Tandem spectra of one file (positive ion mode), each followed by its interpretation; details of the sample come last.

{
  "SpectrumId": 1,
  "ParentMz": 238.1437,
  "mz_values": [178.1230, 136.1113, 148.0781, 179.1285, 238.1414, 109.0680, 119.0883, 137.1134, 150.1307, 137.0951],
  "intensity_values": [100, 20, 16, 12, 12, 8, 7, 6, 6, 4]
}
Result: Ion C13H20NO3+, likely [M+H]+ of C13H19NO3; structure open. A better scan would help confirm this. Estimated probability 0.82. RT = 5.4 min

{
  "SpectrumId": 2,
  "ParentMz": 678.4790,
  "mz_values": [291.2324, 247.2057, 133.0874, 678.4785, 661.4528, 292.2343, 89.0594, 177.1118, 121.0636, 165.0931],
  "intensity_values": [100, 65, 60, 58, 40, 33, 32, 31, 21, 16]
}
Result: [M+NH4]+ of C35H64O11; a weak lead is CCCCCCCCCc1ccc(OCCOCCOCCOCCOCCOCCOCCOCCOCCOCCO)cc1 or something close to it. Estimated probability 0.50. RT = 7.6 min.
Candidates for C35H64O11 [M+NH4]+, with the chance of each: CCCCCCCCCc1ccc(OCCOCCOCCOCCOCCOCCOCCOCCOCCOCCO)cc1 (0.27) | CCCCCCC(C)(C)c1ccc(OCCOCCOCCOCCOCCOCCOCCOCCOCCOCCO)cc1 (0.16) | CC(C)CC(C)CC(C)c1ccc(OCCOCCOCCOCCOCCOCCOCCOCCOCCOCCO)cc1 (0.04) | other (0.53)

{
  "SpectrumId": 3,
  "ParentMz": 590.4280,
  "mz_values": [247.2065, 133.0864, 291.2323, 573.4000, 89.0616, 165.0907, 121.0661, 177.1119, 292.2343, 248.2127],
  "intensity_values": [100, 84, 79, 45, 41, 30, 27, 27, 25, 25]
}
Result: [M+NH4]+ of C31H56O9; a weak lead is CCCCCCCCCc1ccc(OCCOCCOCCOCCOCCOCCOCCOCCO)cc1 or something close to it. Class: Benzene and substituted derivatives. Estimated probability 0.52. RT = 7.6 min.
Candidates for C31H56O9 [M+NH4]+, with the chance of each: CCCCCCC(C)(C)c1ccc(OCCOCCOCCOCCOCCOCCOCCOCCO)cc1 (0.19) | CCCCCCCCCc1ccc(OCCOCCOCCOCCOCCOCCOCCOCCO)cc1 (0.19) | other (0.62)

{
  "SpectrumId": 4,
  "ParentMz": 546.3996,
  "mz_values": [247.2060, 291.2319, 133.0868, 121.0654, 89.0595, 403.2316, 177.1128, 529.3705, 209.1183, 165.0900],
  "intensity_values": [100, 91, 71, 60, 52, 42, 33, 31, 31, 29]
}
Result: Fragment formulas: 291.2319 C19H31O2+, 247.2060 C17H27O+. [M+NH4]+ of C29H52O8; a weak lead is CCCCCCCCCc1ccc(OCCOCCOCCOCCOCCOCCOCCO)cc1 or something close to it. Class: Benzene and substituted derivatives. Estimated probability 0.52. RT = 7.6 min.
Candidates for C29H52O8 [M+NH4]+, with the chance of each: CCCCCCCCCc1ccc(OCCOCCOCCOCCOCCOCCOCCO)cc1 (0.22) | CCCCCCC(C)(C)c1ccc(OCCOCCOCCOCCOCCOCCOCCO)cc1 (0.18) | other (0.60)

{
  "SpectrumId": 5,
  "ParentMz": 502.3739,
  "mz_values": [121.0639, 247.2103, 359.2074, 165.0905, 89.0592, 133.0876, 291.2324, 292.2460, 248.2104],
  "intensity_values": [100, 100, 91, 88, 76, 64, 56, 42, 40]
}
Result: The ion is C27H52NO7+. A better scan would help confirm this. Estimated probability 0.97. RT = 7.7 min

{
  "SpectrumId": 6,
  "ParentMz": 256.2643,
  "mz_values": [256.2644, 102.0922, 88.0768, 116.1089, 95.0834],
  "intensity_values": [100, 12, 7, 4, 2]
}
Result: The ion is C16H34NO+. A better scan would help confirm this. RT = 8.3 min

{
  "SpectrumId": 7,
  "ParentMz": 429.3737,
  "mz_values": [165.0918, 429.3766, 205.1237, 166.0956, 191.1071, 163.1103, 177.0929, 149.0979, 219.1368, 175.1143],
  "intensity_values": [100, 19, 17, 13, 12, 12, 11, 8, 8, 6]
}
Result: The ion is C29H49O2+. A better scan would help confirm this. Estimated probability 0.94. RT = 9.7 min.
Candidates for C29H48O2 [M+H]+, with the chance of each: C=C(C)CCCC(C)CCCC(C)CCCC1(C)CCc2c(C)c(O)c(C)c(C)c2O1 (0.30) | C=C(C)C(CCC(C)CCCC(C)C)CCC1(C)CCc2c(C)c(O)c(C)c(C)c2O1 (0.03) | other (0.67)

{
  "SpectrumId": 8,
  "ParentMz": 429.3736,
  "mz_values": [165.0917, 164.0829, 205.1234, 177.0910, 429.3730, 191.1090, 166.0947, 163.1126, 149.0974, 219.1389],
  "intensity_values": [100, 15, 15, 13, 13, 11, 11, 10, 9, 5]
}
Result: Main product ions: 219.1389 C14H19O2+, 205.1234 C13H17O2+, 177.0910 C11H13O2+, 165.0917 C10H13O2+, 163.1126 C11H15O+. Ion C29H49O2+, likely [M+H]+ of C29H48O2; structure open. Estimated probability 0.74. RT = 10.2 min.
Candidates for C29H48O2 [M+H]+, with the chance of each: C=C(C)CCCC(C)CCCC(C)CCCC1(C)CCc2c(C)c(O)c(C)c(C)c2O1 (0.30) | C=C(C)C(CCC(C)CCCC(C)C)CCC1(C)CCc2c(C)c(O)c(C)c(C)c2O1 (0.03) | other (0.67)

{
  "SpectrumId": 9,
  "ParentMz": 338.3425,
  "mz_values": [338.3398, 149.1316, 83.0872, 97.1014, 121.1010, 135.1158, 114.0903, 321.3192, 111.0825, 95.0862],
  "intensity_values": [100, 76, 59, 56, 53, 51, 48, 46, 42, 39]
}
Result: The ion is C22H44NO+. A better scan would help confirm this. RT = 10.3 min

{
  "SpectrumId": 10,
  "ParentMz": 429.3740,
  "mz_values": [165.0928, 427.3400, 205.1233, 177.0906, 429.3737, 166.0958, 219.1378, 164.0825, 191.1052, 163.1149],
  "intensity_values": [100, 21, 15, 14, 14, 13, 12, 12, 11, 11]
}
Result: Best ion formula, uncertain: C29H49O2+. Some main peaks are unassigned, so the spectrum may be mixed. RT = 11.3 min

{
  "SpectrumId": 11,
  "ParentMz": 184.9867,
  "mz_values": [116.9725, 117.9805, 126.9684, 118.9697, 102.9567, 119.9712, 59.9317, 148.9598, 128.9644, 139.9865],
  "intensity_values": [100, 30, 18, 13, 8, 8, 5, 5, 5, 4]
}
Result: Reads as inorganic or metal-containing ion. Estimated probability 0.80. RT = 11.3 min

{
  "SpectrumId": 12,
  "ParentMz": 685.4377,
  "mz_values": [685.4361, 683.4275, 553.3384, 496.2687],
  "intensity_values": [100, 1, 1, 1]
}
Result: Best ion formula, uncertain: C42H63NaO4P+. This ion alone may not settle the call. RT = 11.8 min

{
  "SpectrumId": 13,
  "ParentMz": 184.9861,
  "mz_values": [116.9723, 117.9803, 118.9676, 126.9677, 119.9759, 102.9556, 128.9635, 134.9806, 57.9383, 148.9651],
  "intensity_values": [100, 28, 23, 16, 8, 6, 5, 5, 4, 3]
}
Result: Reads as inorganic or metal-containing ion. Estimated probability 0.80. RT = 11.9 min

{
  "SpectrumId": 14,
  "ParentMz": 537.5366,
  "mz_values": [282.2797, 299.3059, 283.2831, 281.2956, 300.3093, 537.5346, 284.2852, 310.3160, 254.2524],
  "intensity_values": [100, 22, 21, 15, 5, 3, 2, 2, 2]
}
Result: Fragment formulas: 299.3059 C18H39N2O+, 282.2797 C18H36NO+, 281.2956 C18H37N2+. [M+H]+ of C34H68N2O2; a weak lead is N-[2-(hexadecanoylamino)ethyl]hexadecanamide, CCCCCCCCCCCCCCCC(=O)NCCNC(=O)CCCCCCCCCCCCCCC or something close to it. Class: Fatty Acyls. Estimated probability 0.53. RT = 11.9 min.
Candidates for C34H68N2O2 [M+H]+, with the chance of each: N-[2-(hexadecanoylamino)ethyl]hexadecanamide, CCCCCCCCCCCCCCCC(=O)NCCNC(=O)CCCCCCCCCCCCCCC (0.53) | other (0.47)

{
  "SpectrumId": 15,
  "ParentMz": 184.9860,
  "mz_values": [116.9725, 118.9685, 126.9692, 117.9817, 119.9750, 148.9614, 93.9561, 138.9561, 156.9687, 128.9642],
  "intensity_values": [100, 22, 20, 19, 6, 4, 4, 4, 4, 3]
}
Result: Reads as inorganic or metal-containing ion. Estimated probability 0.80. RT = 12.4 min

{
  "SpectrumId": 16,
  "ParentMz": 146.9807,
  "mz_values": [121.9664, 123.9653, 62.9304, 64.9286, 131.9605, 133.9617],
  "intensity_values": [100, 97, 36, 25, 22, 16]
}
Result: Reads as inorganic or metal-containing ion. Estimated probability 0.80. RT = 13.1 min

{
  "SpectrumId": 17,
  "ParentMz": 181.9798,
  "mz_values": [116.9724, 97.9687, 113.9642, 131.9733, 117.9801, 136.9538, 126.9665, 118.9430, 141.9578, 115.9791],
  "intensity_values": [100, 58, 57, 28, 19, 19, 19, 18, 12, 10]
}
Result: Reads as inorganic or metal-containing ion. Estimated probability 0.80. RT = 13.2 min

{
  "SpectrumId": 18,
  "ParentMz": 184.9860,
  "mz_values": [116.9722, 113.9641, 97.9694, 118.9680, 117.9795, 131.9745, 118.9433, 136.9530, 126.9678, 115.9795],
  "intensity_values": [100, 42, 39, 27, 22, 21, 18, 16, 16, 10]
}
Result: Reads as inorganic or metal-containing ion. Estimated probability 0.80. RT = 13.3 min

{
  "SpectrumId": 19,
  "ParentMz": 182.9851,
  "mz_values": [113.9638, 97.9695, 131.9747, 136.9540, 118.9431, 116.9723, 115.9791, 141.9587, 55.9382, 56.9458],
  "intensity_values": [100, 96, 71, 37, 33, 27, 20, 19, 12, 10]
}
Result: Reads as inorganic or metal-containing ion. Estimated probability 0.80. RT = 13.4 min

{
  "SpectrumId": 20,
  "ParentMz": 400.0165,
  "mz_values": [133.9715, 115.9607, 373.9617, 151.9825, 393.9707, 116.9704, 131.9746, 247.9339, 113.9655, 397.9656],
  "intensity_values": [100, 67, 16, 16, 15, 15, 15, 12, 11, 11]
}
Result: Reads as inorganic or metal-containing ion. Estimated probability 0.80. RT = 13.4 min

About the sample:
Instrument: maXis
Run type: blank
Method: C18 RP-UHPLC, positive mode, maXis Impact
Project: GFOP - Food - Plate15 grain
Repository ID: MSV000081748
